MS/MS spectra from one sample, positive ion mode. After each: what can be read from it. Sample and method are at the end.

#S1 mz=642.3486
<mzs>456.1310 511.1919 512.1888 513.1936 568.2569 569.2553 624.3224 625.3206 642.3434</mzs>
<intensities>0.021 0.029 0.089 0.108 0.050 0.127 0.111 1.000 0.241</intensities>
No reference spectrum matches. Ranked ion formulas (unconfirmed): C32H52NO12+ (score 0.64, explains 71%). If right, neutral C32H48O12, [M+NH4]+. Under C32H52NO12+: assigned ions: 625.3206 C32H49O12+, 569.2553 C28H41O12+, 513.1936 C24H33O12+. Losses from the precursor: NH3 to 625.3206. Observed at 4.8 min.

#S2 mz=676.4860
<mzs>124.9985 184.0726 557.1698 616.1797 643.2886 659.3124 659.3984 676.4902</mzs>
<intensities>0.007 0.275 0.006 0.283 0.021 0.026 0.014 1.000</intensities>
Ion formula C36H71NO8P+; adduct and structure open. Observed at 4.8 min.

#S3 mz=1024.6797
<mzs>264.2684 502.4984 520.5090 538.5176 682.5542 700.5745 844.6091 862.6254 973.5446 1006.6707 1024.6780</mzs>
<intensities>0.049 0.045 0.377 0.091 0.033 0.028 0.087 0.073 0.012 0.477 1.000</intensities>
<assignment>"C18H34N+" "C34H64NO+" "" "" "" "C40H78NO8+" "" "C46H88NO13+" "" "C52H96NO17+ (loss of H2O)" "precursor"</assignment>
Tentatively iGb3Cer d18:1/16:0, CCCCCCCCCCCCCC=CC(O)C(COC1OC(CO)C(OC2OC(CO)C(O)C(OC3OC(CO)C(O)C(O)C3O)C2O)C(O)C1O)NC(=O)CCCCCCCCCCCCCCC or a related isomer (C52H97NO18, [M+H]+). Observed at 5.8 min.
Structure candidates for C52H97NO18 [M+H]+, most likely first: CCCCCCCCCCCCCC=CC(O)C(COC1OC(CO)C(OC2OC(CO)C(OC3OC(CO)C(O)C(O)C3O)C(O)C2O)C(O)C1O)NC(=O)CCCCCCCCCCCCCCC: 27%; iGb3Cer d18:1/16:0, CCCCCCCCCCCCCC=CC(O)C(COC1OC(CO)C(OC2OC(CO)C(O)C(OC3OC(CO)C(O)C(O)C3O)C2O)C(O)C1O)NC(=O)CCCCCCCCCCCCCCC: 7%; CCCCCCCCCCCCCC=CC(O)C(COC1OC(COC2OC(COC3OC(CO)C(O)C(O)C3O)C(O)C(O)C2O)C(O)C(O)C1O)NC(=O)CCCCCCCCCCCCCCC: 4%; other: 62%

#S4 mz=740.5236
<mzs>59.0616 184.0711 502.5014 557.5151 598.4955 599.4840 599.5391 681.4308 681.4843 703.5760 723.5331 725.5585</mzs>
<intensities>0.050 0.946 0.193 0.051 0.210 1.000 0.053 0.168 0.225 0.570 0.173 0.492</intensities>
C41H75NO8P+; most likely C41H74NO8P as [M+H]+. No structure assigned. Observed at 5.9 min.

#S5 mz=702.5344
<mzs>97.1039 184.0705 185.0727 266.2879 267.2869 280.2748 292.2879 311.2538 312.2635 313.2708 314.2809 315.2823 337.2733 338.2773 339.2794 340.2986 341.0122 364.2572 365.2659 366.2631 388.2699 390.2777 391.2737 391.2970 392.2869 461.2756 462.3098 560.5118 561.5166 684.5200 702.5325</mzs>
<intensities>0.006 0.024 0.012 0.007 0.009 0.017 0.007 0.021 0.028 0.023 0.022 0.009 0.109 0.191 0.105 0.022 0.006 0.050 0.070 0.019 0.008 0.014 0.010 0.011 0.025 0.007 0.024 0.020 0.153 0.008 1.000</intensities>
Tentative composition C39H75NO7P+. The selected precursor is its M+2 isotope peak. Observed at 6.8 min.

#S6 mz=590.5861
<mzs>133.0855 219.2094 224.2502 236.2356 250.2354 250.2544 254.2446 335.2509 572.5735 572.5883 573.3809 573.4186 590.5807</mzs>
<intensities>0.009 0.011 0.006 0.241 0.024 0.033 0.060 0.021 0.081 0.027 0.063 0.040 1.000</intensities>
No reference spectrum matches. Ranked ion formulas (unconfirmed): C39H76NO2+ (score 0.92, explains 40%). Under C39H76NO2+: peaks explained: 572.5735 C39H74NO+, 236.2356 C16H30N+, 219.2094 C16H27+. Losses from the precursor: H2O to 572.5735. Observed at 8.3 min.

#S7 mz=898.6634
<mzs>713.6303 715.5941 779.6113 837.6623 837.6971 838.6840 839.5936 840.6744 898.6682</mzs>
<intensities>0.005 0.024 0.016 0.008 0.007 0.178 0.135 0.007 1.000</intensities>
Tentative composition C52H94NNaO7P+. Observed at 8.5 min.

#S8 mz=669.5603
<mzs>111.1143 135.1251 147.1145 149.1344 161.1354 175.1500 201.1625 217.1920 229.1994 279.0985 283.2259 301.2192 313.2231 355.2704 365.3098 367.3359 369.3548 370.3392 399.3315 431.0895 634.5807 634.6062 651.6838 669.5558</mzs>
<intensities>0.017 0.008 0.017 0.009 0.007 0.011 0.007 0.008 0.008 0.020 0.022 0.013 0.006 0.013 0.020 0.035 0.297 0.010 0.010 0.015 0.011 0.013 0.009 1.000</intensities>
Tentative composition C47H73O2+. A better scan would help confirm this. Observed at 9.0 min.

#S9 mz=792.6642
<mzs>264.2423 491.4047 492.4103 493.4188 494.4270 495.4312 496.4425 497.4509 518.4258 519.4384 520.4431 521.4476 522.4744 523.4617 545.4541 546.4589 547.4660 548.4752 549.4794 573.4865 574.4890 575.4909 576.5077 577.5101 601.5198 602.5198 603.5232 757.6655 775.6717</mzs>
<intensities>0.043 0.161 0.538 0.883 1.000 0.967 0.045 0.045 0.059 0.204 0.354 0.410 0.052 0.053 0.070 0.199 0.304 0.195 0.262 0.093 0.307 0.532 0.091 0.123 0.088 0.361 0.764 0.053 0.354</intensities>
Tentative composition C46H91NNaO7+. This ion alone may not settle the call. Observed at 9.6 min.

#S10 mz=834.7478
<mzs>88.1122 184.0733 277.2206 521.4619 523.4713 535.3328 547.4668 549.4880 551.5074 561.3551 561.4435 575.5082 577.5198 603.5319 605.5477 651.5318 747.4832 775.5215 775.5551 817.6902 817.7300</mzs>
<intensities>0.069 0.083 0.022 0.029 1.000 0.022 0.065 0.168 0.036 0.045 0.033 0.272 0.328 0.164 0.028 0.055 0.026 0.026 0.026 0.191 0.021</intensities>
<assignment>"" "" "" "" "C33H63O4+" "" "" "C35H65O4+" "" "" "" "" "C37H69O4+" "C39H71O4+" "" "" "" "" "" "" ""</assignment>
Tentative composition C52H100NO6+. Observed at 9.6 min.

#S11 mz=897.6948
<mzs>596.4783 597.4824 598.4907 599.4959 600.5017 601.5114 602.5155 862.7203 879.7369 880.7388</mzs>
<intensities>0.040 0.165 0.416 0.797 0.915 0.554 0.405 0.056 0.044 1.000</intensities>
Tentative composition C57H94NaO6+. This ion alone may not settle the call. Observed at 9.9 min.

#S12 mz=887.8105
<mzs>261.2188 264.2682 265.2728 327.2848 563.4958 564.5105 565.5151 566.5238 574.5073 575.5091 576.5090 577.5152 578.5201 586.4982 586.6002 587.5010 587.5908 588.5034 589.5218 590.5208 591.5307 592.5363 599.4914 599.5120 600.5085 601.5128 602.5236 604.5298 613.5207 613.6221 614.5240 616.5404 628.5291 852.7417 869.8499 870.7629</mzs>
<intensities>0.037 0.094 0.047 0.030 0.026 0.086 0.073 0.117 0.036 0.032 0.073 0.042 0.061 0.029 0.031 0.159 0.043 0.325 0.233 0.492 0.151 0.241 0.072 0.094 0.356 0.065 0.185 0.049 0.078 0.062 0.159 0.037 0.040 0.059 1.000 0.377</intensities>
Tentative composition C57H107O6+. This ion alone may not settle the call. Observed at 10.4 min.

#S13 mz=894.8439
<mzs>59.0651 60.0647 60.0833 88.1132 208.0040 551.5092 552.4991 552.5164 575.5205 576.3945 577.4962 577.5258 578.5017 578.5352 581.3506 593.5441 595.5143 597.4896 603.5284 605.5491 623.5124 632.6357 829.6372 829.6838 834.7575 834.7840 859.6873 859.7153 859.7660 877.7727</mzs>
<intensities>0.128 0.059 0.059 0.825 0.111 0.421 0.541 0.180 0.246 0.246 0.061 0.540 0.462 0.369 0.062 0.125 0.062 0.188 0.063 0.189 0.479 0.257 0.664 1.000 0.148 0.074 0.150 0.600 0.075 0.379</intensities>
Ion formula C56H112NO6+; adduct and structure open. A better scan would help confirm this. Observed at 10.6 min.

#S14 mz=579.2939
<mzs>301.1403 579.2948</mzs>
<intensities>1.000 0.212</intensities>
<assignment>"C16H22NaO4+" "precursor"</assignment>
Ion formula C32H44NaO8+; adduct and structure open. A better scan would help confirm this. Observed at 11.3 min.

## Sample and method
Run type: pooled QC
Dataset: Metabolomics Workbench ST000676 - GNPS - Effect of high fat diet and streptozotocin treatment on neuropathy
